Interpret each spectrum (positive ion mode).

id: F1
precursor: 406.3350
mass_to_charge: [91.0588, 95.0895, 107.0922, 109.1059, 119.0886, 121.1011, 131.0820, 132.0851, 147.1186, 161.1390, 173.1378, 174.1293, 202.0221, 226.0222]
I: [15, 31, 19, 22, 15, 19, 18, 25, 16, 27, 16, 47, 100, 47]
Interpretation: Ion formula C25H44NO3+; adduct and structure open. Some main peaks are unassigned, so the spectrum may be mixed. Observed at 11.6 min.

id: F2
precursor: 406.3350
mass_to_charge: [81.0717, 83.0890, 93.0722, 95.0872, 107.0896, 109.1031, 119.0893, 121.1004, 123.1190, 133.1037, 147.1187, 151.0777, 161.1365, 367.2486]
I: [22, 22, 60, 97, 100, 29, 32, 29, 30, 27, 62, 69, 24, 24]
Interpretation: Ion formula C25H44NO3+; adduct and structure open. Some main peaks are unassigned, so the spectrum may be mixed. Observed at 11.6 min.

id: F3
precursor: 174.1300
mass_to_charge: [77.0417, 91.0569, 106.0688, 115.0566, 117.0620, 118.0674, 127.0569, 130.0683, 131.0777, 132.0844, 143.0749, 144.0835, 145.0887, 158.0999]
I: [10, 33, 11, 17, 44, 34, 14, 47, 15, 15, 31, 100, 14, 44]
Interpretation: Tentative composition C12H16N+. Possibly formed in the source. Some main peaks are unassigned, so the spectrum may be mixed. Observed at 11.6 min.

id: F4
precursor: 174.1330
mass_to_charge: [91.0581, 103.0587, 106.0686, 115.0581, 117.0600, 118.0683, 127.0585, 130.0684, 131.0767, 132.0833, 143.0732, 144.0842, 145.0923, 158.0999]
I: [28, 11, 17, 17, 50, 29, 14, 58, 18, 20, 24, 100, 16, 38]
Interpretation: Losses from the precursor: C3H9N to 115.0581, C5H8 to 106.0686. Observed at 11.7 min.

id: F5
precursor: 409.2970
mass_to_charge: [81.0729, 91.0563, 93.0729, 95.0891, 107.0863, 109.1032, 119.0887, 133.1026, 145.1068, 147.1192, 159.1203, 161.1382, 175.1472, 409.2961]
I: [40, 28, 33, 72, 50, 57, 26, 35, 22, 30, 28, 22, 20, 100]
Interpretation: Tentative composition C24H41O5+. Some main peaks are unassigned, so the spectrum may be mixed. Observed at 11.8 min.

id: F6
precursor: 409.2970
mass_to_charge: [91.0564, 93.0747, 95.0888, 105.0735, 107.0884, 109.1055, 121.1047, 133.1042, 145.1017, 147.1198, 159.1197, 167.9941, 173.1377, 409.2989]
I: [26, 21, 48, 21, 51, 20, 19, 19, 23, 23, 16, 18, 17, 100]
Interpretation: Tentative composition C24H41O5+. Some main peaks are unassigned, so the spectrum may be mixed. Observed at 11.8 min.

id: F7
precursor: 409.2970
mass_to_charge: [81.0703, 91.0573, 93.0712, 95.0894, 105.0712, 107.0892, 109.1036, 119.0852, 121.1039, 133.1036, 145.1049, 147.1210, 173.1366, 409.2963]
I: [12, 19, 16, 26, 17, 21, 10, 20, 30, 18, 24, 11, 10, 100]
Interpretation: Tentative composition C24H41O5+. Observed at 11.8 min.

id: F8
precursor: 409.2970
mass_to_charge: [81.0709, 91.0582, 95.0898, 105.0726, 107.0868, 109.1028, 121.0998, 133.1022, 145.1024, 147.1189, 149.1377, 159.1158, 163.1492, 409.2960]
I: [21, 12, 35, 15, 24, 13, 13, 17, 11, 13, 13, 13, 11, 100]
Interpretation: Tentative composition C24H41O5+. A better scan would help confirm this. Observed at 11.8 min.

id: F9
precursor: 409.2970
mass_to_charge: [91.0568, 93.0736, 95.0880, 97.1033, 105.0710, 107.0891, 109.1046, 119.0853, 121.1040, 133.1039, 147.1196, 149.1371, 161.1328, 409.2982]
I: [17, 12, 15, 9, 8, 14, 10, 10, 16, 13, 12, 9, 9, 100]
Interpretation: Tentative composition C24H41O5+. Observed at 11.8 min.

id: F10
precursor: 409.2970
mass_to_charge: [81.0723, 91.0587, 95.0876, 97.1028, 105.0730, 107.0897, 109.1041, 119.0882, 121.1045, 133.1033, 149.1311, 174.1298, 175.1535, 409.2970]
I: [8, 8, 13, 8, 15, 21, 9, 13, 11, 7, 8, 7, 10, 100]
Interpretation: Tentative composition C24H41O5+. A better scan would help confirm this. Observed at 11.8 min.

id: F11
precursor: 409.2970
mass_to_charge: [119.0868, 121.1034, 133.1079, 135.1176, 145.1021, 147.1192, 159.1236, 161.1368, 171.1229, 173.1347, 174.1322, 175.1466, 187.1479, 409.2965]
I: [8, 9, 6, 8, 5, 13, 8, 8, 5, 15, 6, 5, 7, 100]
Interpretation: Tentative composition C24H41O5+. A better scan would help confirm this. Observed at 11.8 min.

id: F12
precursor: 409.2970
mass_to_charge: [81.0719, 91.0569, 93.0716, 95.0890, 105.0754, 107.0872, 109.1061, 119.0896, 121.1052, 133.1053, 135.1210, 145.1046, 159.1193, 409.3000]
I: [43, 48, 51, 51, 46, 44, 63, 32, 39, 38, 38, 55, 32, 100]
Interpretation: Tentative composition C24H41O5+. A better scan would help confirm this. Some main peaks are unassigned, so the spectrum may be mixed. Observed at 11.9 min.

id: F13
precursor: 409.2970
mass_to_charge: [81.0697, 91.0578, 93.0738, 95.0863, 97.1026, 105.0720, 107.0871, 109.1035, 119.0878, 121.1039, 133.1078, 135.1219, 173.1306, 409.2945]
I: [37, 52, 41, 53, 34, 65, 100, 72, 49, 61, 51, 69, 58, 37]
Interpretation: Tentative composition C24H41O5+. A better scan would help confirm this. Some main peaks are unassigned, so the spectrum may be mixed. Observed at 11.9 min.

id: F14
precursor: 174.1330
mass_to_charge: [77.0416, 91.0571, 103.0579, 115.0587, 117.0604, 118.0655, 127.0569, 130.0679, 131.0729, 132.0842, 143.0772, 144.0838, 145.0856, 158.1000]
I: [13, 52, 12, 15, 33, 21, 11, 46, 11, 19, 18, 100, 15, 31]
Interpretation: Losses from the precursor: C3H9N to 115.0587. Observed at 11.9 min.

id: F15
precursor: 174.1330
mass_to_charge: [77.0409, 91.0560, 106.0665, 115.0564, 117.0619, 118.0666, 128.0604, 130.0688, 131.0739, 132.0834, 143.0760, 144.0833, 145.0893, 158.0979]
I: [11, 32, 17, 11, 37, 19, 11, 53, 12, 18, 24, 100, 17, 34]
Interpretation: Unknown. Observed at 11.9 min.

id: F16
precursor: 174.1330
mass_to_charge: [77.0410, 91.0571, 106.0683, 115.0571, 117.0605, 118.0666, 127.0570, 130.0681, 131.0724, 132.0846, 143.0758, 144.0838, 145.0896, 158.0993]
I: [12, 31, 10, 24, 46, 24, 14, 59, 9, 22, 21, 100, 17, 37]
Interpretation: Losses from the precursor: C3H6 to 132.0846. Observed at 12.0 min.

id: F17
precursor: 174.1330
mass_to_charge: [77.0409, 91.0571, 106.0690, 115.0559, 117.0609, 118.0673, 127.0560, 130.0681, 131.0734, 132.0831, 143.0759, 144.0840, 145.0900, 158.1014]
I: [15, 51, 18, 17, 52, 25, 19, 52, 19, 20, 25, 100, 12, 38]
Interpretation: Losses from the precursor: C5H8 to 106.0690. Observed at 12.0 min.

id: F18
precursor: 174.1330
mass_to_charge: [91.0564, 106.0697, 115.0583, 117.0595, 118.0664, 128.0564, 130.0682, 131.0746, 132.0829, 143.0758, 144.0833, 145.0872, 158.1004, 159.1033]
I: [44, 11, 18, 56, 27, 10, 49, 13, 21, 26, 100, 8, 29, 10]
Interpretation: Tentative composition C9H20NS+. This spectrum alone may not be enough to confirm it. Observed at 12.0 min.

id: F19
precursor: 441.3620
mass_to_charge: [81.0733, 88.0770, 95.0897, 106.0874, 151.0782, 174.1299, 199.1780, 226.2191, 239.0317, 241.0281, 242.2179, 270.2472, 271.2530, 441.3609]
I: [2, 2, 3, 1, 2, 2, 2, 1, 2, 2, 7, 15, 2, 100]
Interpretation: Low-mass fragments fit 106.0874 C4H12NO2+, 88.0770 C4H10NO+. Observed at 12.1 min.

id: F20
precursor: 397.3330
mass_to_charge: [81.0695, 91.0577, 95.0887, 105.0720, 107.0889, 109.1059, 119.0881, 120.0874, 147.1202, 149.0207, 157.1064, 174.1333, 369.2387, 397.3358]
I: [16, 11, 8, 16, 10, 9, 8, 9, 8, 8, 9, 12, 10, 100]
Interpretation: Unknown. Observed at 12.1 min.

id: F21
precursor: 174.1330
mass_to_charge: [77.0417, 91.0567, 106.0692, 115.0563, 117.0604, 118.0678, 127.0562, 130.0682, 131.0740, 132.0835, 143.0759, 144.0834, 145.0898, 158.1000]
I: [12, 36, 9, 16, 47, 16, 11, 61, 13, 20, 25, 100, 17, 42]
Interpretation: Tentative composition C9H20NS+. This spectrum alone may not be enough to confirm it. Observed at 12.1 min.

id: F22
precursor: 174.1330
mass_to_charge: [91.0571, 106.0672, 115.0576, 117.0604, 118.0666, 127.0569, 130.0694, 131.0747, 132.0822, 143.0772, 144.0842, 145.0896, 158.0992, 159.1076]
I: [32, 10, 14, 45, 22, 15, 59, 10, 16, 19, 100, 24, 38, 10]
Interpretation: No annotation. Observed at 12.1 min.

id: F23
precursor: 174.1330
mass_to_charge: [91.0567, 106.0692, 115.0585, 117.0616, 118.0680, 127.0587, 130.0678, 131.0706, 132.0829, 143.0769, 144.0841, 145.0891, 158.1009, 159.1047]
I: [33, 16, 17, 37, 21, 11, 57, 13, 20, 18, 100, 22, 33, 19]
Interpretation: Losses from the precursor: C3H9N to 115.0585, C5H8 to 106.0692. Observed at 12.2 min.

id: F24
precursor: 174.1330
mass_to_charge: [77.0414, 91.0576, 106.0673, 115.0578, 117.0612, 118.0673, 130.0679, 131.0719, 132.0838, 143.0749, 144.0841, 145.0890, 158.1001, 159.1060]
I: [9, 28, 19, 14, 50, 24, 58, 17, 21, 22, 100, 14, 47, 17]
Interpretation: Losses from the precursor: C3H9N to 115.0578. Observed at 12.2 min.

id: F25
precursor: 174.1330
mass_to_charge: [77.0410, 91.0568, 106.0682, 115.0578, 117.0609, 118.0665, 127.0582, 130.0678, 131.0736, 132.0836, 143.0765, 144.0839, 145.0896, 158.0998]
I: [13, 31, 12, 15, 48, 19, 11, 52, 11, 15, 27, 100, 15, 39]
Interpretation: Losses from the precursor: C3H9N to 115.0578. Observed at 12.3 min.

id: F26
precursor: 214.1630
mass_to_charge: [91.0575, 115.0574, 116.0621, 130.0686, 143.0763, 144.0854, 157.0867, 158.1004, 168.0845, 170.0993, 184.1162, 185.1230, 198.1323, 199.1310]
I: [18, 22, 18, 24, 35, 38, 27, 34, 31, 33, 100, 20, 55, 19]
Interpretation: Losses from the precursor: C4H8 to 158.1004. Observed at 12.4 min.

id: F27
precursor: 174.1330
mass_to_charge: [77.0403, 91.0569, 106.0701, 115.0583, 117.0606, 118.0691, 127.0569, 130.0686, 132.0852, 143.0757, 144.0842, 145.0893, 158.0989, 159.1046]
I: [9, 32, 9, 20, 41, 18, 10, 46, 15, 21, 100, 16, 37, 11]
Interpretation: Losses from the precursor: C3H6 to 132.0852, C4H8 to 118.0691, C3H9N to 115.0583. Observed at 12.4 min.

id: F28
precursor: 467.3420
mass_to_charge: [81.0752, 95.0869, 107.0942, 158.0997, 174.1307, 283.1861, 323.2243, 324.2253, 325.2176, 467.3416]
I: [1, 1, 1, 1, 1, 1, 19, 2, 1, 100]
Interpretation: Formula candidates: C28H43N4O2+ (58% of fragment height). Low-mass fragments fit 95.0869 C7H11+. Observed at 12.5 min.

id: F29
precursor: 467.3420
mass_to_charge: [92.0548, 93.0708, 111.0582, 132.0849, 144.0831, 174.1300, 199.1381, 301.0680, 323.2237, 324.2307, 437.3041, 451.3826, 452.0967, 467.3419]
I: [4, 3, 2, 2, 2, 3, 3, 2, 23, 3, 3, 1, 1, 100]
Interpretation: Low-mass fragments fit 93.0708 C7H9+. Observed at 12.5 min.

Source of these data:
Organism: Bacillus velezensis and Burkholderia glumae
MS platform: Xevo G2 Q-Tof
Preparation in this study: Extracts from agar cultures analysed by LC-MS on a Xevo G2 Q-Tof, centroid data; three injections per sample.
Sample: setting: co-culture zone, B. velezensis side; treatment: co-culture with B. glumae
Study: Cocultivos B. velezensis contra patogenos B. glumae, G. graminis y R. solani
Tags: coculture
Repository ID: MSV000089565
